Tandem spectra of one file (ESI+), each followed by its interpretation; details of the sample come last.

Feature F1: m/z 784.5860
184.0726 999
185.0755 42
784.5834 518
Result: Likely formula C44H82NO8P ([M+H]+, ion C44H83NO8P+). Likely class: Glycerophospholipids. It comes off at 67 s.
Peak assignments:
784.5834 C44H83NO8P+ (precursor)
184.0726 C5H15NO4P+

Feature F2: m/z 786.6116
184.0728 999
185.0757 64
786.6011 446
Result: Best ion formula, uncertain: C43H85N3O7P+. Another ion of the same compound would help confirm this. It comes off at 68 s.
Peak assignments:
786.6011 C43H85N3O7P+ (precursor)
184.0728 C5H15NO4P+

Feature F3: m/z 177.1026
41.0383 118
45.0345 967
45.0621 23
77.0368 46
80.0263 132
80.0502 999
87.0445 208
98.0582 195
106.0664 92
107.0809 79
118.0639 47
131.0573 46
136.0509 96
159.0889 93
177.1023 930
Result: Ion formula C10H13N2O+; adduct and structure open. A better scan would help confirm this. It comes off at 82 s.

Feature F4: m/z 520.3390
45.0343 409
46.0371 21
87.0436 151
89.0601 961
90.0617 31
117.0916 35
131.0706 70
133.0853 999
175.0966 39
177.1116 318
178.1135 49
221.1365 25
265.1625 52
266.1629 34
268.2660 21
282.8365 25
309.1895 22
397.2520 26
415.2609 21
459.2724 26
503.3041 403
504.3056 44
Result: Best ion formula, uncertain: C26H51NO7P+. A better scan would help confirm this. It comes off at 126 s.
Peak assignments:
131.0706 C6H11O3+
87.0436 C4H7O2+
45.0343 C2H5O+

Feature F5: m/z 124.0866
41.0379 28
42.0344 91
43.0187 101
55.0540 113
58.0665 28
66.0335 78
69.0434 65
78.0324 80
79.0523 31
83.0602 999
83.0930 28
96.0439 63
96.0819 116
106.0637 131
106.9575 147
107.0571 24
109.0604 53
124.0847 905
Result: Small ions: 83.0602 C4H7N2+, 66.0335 C4H4N+, 55.0540 C4H7+, 42.0344 C2H4N+. Tentative formulas, best first: C6H10N3+ (score 0.47, explains 39%). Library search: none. It comes off at 150 s.

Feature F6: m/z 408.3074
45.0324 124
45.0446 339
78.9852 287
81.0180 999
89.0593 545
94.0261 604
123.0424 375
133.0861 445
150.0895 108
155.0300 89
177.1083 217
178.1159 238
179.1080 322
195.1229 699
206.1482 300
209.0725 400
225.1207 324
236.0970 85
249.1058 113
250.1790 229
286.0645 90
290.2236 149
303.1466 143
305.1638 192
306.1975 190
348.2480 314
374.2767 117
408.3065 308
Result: Small ions: 133.0861 C6H13O3+, 89.0593 C4H9O2+, 45.0324 C2H5O+. No confident formula. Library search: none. It comes off at 174 s.

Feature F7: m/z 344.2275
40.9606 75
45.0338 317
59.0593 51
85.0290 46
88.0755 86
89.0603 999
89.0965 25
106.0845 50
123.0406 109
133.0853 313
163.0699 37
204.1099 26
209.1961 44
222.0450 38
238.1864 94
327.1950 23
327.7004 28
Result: [M+NH4]+ of C14H30O8; probably heptaethylene glycol, OCCOCCOCCOCCOCCOCCOCCO or a near isomer. Likely class: Organooxygen compounds. It comes off at 176 s.
Peak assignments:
133.0853 C6H13O3+
89.0603 C4H9O2+
85.0290 C4H5O2+
45.0338 C2H5O+
Chance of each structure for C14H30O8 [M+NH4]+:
heptaethylene glycol, OCCOCCOCCOCCOCCOCCOCCO, p=0.43
not listed, p=0.57

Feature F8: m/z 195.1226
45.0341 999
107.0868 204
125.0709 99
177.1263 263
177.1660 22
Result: Small ions: 45.0341 C2H5O+. Tentative formulas, best first: C8H19O5+ (score 0.30, explains 41%). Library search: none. It comes off at 183 s.

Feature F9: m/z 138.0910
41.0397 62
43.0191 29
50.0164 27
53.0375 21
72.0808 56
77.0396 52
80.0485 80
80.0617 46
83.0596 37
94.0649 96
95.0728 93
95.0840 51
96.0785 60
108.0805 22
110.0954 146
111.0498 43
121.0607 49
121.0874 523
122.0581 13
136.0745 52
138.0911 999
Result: Best ion formula, uncertain: C8H12NO+. The call may need more than this one scan. It comes off at 196 s.

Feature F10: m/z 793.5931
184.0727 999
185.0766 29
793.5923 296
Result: Probably PC O-38:6, C46H82NO7P, as [M+H]+. The selected precursor is its M+1 isotope peak. It comes off at 212 s.

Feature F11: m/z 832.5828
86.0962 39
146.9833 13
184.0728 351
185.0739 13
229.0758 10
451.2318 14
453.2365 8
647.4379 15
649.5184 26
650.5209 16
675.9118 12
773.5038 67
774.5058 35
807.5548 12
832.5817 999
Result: Best ion formula, uncertain: C46H84NNaO8P+. Likely class: Glycerophospholipids. It comes off at 230 s.
Peak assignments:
832.5817 C46H84NNaO8P+ (precursor)
774.5058 C42H74NNaO8P+ (loss of C4H10)
773.5038 C43H75NaO8P+ (loss of C3H9N)
650.5209 C37H74NNaO4P+ (loss of C9H10O4)
647.4379 C36H65NaO6P+ (loss of C10H19NO2)
86.0962 C5H12N+

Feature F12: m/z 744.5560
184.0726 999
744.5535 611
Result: Best ion formula, uncertain: C41H79NO8P+. It comes off at 253 s.
Peak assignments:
744.5535 C41H79NO8P+ (precursor)
184.0726 C5H15NO4P+

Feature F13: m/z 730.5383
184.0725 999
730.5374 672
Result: Likely formula C40H76NO8P ([M+H]+, ion C40H77NO8P+). Likely class: Glycerophospholipids. It comes off at 256 s.
Peak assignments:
730.5374 C40H77NO8P+ (precursor)
184.0725 C5H15NO4P+

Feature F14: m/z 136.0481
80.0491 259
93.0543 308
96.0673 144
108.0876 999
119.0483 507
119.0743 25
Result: No confident formula. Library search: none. It comes off at 268 s.

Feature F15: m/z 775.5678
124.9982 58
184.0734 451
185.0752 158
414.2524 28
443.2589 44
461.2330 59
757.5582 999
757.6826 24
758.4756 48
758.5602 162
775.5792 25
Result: A weak lead: PC 34:2;O, C42H80NO9P, [M+H]+. The selected precursor is its M+1 isotope peak. It comes off at 309 s.

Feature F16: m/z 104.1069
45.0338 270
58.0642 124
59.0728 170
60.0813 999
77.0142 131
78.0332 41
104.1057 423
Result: [M]+ of C5H14NO; probably Choline, C[N+](C)(C)CCO or a near isomer. Likely class: Organonitrogen compounds. It comes off at 347 s.
Peak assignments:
104.1057 C5H14NO+ (precursor)
60.0813 C3H10N+ (loss of C2H4O)
58.0642 C3H8N+ (loss of C2H6O)
45.0338 C2H5O+ (loss of C3H9N)
Chance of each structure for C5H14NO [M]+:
Choline, C[N+](C)(C)CCO, p=0.47
not listed, p=0.53

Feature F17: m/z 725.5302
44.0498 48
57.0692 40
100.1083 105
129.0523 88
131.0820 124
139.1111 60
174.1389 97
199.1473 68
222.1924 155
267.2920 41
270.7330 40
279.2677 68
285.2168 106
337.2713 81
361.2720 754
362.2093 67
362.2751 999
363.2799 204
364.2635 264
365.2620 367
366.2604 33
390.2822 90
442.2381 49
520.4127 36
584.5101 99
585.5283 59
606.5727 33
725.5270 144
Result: Best ion formula, uncertain: C41H75NO7P+. The selected precursor is its M+1 isotope peak. It comes off at 423 s.

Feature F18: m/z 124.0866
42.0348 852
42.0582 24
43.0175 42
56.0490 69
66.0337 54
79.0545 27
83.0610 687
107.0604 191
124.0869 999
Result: Ion formula C6H10N3+; adduct and structure open. It comes off at 440 s.
Peak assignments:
124.0869 C6H10N3+ (precursor)
107.0604 C6H7N2+ (loss of NH3)
83.0610 C4H7N2+ (loss of C2H3N)
66.0337 C4H4N+ (loss of C2H6N2)
56.0490 C3H6N+ (loss of C3H4N2)

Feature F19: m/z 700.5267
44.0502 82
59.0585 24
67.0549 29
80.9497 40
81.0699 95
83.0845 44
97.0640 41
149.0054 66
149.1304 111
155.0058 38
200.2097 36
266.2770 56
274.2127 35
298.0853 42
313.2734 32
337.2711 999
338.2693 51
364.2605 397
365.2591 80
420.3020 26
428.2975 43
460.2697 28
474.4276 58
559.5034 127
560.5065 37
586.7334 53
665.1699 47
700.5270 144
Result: Probably PE O-34:3, C39H74NO7P, as [M+H]+. It comes off at 456 s.
Peak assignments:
700.5270 C39H75NO7P+ (precursor)
364.2605 C18H39NO4P+
338.2693 C20H36NO3+
337.2711 C21H37O3+
97.0640 C6H9O+
83.0845 C6H11+
81.0699 C6H9+
44.0502 C2H6N+

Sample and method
Sample origin: Homo sapiens
Instrument: 6545 Q-TOF LC/MS
Dataset: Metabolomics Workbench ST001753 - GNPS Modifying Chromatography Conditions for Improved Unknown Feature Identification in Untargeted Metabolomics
